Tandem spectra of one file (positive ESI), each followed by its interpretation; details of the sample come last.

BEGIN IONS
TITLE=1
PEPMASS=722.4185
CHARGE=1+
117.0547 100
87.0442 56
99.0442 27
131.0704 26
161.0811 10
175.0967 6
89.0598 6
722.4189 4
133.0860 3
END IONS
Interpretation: Tentatively COC(=O)CCOCCOCCOCCOCCOCCOCCOCCOCCOCCOCCOCCOCCOCC(=O)OC or a related isomer (C31H60O17, [M+NH4]+). Likely class: Carboxylic acids and derivatives. tR 6.4 min.
Peak assignments: 87.0442 C4H7O2+; 89.0598 C4H9O2+; 99.0442 C5H7O2+; 117.0547 C5H9O3+; 131.0704 C6H11O3+; 161.0811 C7H13O4+; 175.0967 C8H15O4+; 722.4189 C31H64NO17+ precursor
Chance of each structure for C31H60O17 [M+NH4]+: COC(=O)CCOCCOCCOCCOCCOCCOCCOCCOCCOCCOCCOCCOCCOCC(=O)OC, p=28%; COC(=O)CCOCCOCCOCCOCCOCCOCCOCCOCCOCCOCCOCCOCCOCCC(=O)O, p=22%; none of these, p=50%

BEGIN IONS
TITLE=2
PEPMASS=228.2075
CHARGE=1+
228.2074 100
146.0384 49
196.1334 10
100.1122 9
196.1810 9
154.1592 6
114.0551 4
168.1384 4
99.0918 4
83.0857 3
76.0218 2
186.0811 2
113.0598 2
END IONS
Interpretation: Ion formula probably C12H26N3O+. A better scan would help confirm this. tR 6.4 min.

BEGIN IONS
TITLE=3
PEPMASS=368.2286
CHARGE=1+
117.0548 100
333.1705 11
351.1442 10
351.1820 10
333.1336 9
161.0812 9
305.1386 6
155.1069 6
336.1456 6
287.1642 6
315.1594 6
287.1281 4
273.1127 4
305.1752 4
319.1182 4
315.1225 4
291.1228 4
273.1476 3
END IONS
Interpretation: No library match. Formula: undetermined. Fragments with one fitting formula: 161.0812 C7H13O4+, 155.1069 C9H15O2+, 117.0548 C5H9O3+. tR 6.4 min.

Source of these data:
Source given for the study: environmental samples
Instrument: Q Exactive
Material: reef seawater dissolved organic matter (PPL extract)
Extract: solid-phase extraction (PPL)
Setting: coral reef, Moorea
Title: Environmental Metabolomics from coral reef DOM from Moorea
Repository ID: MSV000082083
